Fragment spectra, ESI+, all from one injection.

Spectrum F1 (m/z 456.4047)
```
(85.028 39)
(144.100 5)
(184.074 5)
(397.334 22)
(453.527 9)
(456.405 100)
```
The ion is C27H54NO4+. This scan alone may not settle the call. Retention time: 8.7 min.

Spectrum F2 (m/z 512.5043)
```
(210.221 39) [C14H28N+]
(211.227 7)
(228.232 63) [C14H30NO+]
(229.236 13)
(238.253 9) [C16H32N+]
(246.243 12) [C14H32NO2+]
(256.264 19) [C16H34NO+]
(284.295 44) [C18H38NO+]
(285.301 7)
(494.493 100) [C32H64NO2+ (H2O lost)]
(495.498 37)
(496.501 7)
(509.587 25)
(510.561 15)
```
A weak lead: Cer 32:0;O2, C32H65NO3, [M+H]+. (p = 0.60). Retention time: 11.0 min.

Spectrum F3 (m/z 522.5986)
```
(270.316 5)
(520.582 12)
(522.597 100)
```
The ion is C36H76N+. This scan alone may not settle the call. Retention time: 12.6 min.

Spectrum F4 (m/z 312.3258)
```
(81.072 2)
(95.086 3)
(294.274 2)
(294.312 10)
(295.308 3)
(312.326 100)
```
Tentative composition C20H42NO+. Retention time: 10.4 min.

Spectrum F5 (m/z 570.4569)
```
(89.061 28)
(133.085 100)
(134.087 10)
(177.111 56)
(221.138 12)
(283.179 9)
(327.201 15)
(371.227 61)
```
The ion is C29H64NO9+. This scan alone may not settle the call. Retention time: 8.1 min.

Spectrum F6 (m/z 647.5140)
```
(121.099 5)
(194.193 7)
(208.206 50) [C14H26N+]
(209.207 7)
(222.221 8) [C15H28N+]
(322.308 12)
(323.311 4)
(488.485 85) [C33H62NO+]
(489.486 30)
(490.483 6)
(506.493 100) [C33H64NO2+]
(507.497 40)
(508.503 5)
(586.455 5)
```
A weak lead: PE-Cer 33:1;O2, C35H71N2O6P, [M+H]+. (p = 0.65). Retention time: 9.9 min.

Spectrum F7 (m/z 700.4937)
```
(95.086 5) [C7H11+]
(184.073 44) [C5H15NO4P+]
(206.190 49) [C14H24N+]
(207.193 8)
(234.220 37)
(235.224 6)
(337.274 36) [C21H37O3+]
(338.277 9)
(364.260 6) [C18H39NO4P+]
(500.481 12)
(559.471 100) [C36H63O4+]
(560.474 32)
(561.478 11)
(697.538 5)
```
Tentative composition C38H71NO8P+. This scan alone may not settle the call. (p = 0.74). Retention time: 10.3 min.

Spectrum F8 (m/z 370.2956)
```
(60.048 16)
(81.069 6) [C6H9+]
(88.041 10)
(95.082 9)
(106.050 100)
(107.053 9)
(107.085 9) [C8H11+]
(109.101 10) [C8H13+]
(121.100 7)
(135.117 24) [C10H15+]
(247.240 6)
(309.280 10) [C20H37O2+ (CH3NO2 lost)]
(324.318 11)
(352.287 13)
```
Tentative composition C21H40NO4+. Another ion of the same compound would help confirm this. (p = 0.70). Retention time: 7.9 min.

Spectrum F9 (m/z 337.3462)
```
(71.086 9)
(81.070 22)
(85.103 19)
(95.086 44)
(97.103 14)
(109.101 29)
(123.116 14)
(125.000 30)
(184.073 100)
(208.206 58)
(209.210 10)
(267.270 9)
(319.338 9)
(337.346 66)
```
Fragments with one fitting formula: 109.101 C8H13+, 95.086 C7H11+, 81.070 C6H9+, 71.086 C5H11+. No formula scored well. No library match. Retention time: 10.1 min.

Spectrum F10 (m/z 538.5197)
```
(196.206 11) [C13H26N+]
(197.208 2)
(208.205 100) [C14H26N+]
(209.209 16)
(224.237 5) [C15H30N+]
(226.216 18) [C14H28NO+]
(227.220 3)
(236.237 38) [C16H30N+]
(237.240 7)
(254.247 6) [C16H32NO+]
(312.324 2)
(502.498 2)
(520.508 5) [C34H66NO2+ (H2O lost)]
(521.513 2)
```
A weak lead: Cer 34:1;O2, C34H67NO3, [M+H]+. (p = 0.69). Retention time: 11.4 min.

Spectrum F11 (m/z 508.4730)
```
(196.205 10) [C13H26N+]
(208.206 100) [C14H26N+]
(209.209 17)
(210.209 2)
(226.216 24) [C14H28NO+]
(227.221 4)
(506.520 5)
(506.566 4)
```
A weak lead: Cer 32:2;O2, C32H61NO3, [M+H]+. (p = 0.59). Retention time: 10.3 min.

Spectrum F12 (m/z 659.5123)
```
(189.165 3)
(206.190 100) [C14H24N+]
(207.193 13)
(217.194 2)
(234.221 93) [C16H28N+]
(235.225 17)
(308.293 4)
(336.326 4) [C22H42NO+]
(500.482 86) [C34H62NO+]
(501.487 33)
(502.491 5)
(518.493 17) [C34H64NO2+]
(519.496 6)
(641.501 2)
```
Probably PE-Cer 34:2;O2, C36H71N2O6P, as [M+H]+. (p = 0.77). Retention time: 10.1 min.

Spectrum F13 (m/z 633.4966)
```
(121.101 4)
(208.206 80) [C14H26N+]
(209.208 12)
(284.296 4)
(308.294 23) [C20H38NO+]
(309.298 5)
(474.467 90) [C32H60NO+]
(475.470 35)
(476.475 5)
(492.478 100) [C32H62NO2+]
(493.481 36)
(494.484 5)
(572.445 6) [C32H63NO5P+ (C2H7NO lost)]
(615.487 3)
```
Probably PE-Cer 32:1;O2, C34H69N2O6P, as [M+H]+. (p = 0.72). Retention time: 9.5 min.

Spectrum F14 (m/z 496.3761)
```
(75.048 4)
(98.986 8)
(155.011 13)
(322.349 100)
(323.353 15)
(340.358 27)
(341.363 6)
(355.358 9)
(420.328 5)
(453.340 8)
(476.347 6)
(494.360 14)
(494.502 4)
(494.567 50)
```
Tentative composition C25H55NO6P+. The call may need more than this one scan. Retention time: 8.4 min.

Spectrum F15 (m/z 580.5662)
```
(119.016 2)
(196.206 8) [C13H26N+]
(197.206 2)
(208.205 100) [C14H26N+]
(209.208 22)
(222.223 12) [C15H28N+]
(224.242 2)
(226.216 19) [C14H28NO+]
(227.218 4)
(236.236 3)
(240.231 3)
(544.549 4)
(562.552 10)
(577.519 2)
```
Probably Cer 37:1;O2, C37H73NO3, as [M+H]+. This scan alone may not settle the call. (p = 0.74). Retention time: 12.6 min.

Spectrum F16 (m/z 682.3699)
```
(120.966 55)
(164.008 38) [C2H8NNaO4P+]
(167.030 14)
(184.075 10)
(265.009 100) [C6H11NaO8P+]
(266.012 8)
(308.051 17)
(493.394 6)
(494.393 18)
(495.398 7)
(639.328 46) [C31H53NaO10P+ (C2H5N lost)]
(640.331 20)
(641.334 9)
(682.371 63) [C33H58NNaO10P+ (precursor)]
```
Tentative composition C33H58NNaO10P+. (p = 0.56). Retention time: 8.0 min.

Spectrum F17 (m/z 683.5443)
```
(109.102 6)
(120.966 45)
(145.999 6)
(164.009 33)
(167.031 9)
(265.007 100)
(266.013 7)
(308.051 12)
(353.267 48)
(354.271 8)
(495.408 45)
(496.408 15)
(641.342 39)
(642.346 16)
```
The ion is C38H76NaO8+. This scan alone may not settle the call. Some main peaks are unassigned, so the spectrum may be mixed. Retention time: 8.5 min.

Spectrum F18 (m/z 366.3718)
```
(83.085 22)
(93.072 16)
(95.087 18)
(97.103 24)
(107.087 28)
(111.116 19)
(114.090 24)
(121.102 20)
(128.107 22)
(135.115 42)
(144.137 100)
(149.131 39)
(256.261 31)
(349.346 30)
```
The ion is C24H48NO+. This scan alone may not settle the call. Retention time: 10.3 min.

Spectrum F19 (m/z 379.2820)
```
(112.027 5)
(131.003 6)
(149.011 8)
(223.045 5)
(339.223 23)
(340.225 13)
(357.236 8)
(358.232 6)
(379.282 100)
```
The ion is C21H40NaO4+. Another ion of the same compound would help confirm this. Retention time: 8.6 min.

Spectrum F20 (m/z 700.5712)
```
(184.075 9)
(196.206 12) [C13H26N+]
(208.206 100) [C14H26N+]
(209.210 21)
(226.216 14) [C14H28NO+]
(236.237 38) [C16H30N+]
(237.238 8)
(254.247 5) [C16H32NO+]
(490.499 5) [C33H64NO+]
(502.499 11) [C34H64NO+]
(520.508 25) [C34H66NO2+]
(521.513 8)
(682.564 13) [C40H76NO7+ (H2O lost)]
(683.567 6)
```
Probably HexCer 34:1;O2, C40H77NO8, as [M+H]+. (p = 0.86). Retention time: 10.5 min.

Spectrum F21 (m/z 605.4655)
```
(83.087 3)
(121.097 3)
(191.178 5)
(208.206 83) [C14H26N+]
(209.209 16)
(280.265 23) [C18H34NO+]
(281.276 4)
(446.435 91) [C30H56NO+]
(447.440 28)
(448.448 5)
(464.448 100) [C30H58NO2+]
(465.449 33)
(544.410 6)
(545.419 5)
```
A weak lead: PE-Cer 30:1;O2, C32H65N2O6P, [M+H]+. (p = 0.62). Retention time: 8.9 min.

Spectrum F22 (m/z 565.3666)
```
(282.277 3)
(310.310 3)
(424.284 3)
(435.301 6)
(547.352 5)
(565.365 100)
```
Tentative composition C29H54N2NaO5S+. Another ion of the same compound would help confirm this. Retention time: 8.7 min.

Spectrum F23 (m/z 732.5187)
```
(184.073 100) [C5H15NO4P+]
(185.076 12)
(306.274 6)
(337.274 15) [C21H37O3+]
(338.279 5)
(339.291 4) [C21H39O3+]
(589.525 8)
(591.389 4)
(591.498 86) [C37H67O5+]
(592.501 39)
(593.467 5) [C36H66O4P+]
(593.509 7)
(597.487 31) [C32H70O7P+]
(729.524 4)
```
Tentative composition C39H75NO9P+. Likely class: Glycerophospholipids. (p = 0.89). Retention time: 10.3 min.

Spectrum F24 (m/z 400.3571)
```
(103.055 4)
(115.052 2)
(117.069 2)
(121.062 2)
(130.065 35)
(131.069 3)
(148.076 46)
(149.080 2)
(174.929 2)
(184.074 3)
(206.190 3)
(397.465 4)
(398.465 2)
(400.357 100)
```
Candidate ion formulas, none certain: C27H46NO+, score 0.84. The first would be C27H45NO as [M+H]+. If C27H46NO+: main product ions: 206.190 C14H24N+, 148.076 C9H10NO+, 130.065 C9H8N+, 117.069 C9H9+, 103.055 C8H7+. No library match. Retention time: 10.2 min.

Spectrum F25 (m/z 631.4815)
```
(105.069 1)
(189.163 2)
(206.190 100) [C14H24N+]
(207.193 17)
(234.221 10) [C16H28N+]
(235.224 2)
(284.295 1)
(308.294 6) [C20H38NO+]
(309.298 1)
(472.452 42) [C32H58NO+]
(473.454 14)
(474.457 3)
(490.462 7) [C32H60NO2+]
(491.465 3)
```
Probably PE-Cer 32:2;O2, C34H67N2O6P, as [M+H]+. (p = 0.82). Retention time: 9.3 min.

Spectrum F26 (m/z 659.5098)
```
(206.190 9) [C14H24N+]
(208.205 51) [C14H26N+]
(209.208 6)
(236.237 10) [C16H30N+]
(336.325 16) [C22H42NO+]
(500.483 4)
(502.500 74) [C34H64NO+]
(503.502 23)
(504.503 3)
(520.509 100) [C34H66NO2+]
(521.511 29)
(522.515 3)
(600.477 4) [C34H67NO5P+ (C2H5NO lost)]
(643.517 4)
```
Ion C36H72N2O6P+, likely [M+H]+ of C36H71N2O6P; structure open. Likely class: Organic phosphoric acids and derivatives. (p = 0.88). Retention time: 10.6 min.

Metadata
Source given for the study: food metagenome
MS platform: maXis
Preparation in this study: Global FoodOmics ethanol extraction; C18 reversed-phase UHPLC; Bruker maXis Impact QTOF, positive polarity data-dependent LC-MS/MS.
Food type: Worm
Extract: ethanol
Material: wax worm (center piece)
Method: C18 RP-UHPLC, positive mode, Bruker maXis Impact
Setting: food
Dataset: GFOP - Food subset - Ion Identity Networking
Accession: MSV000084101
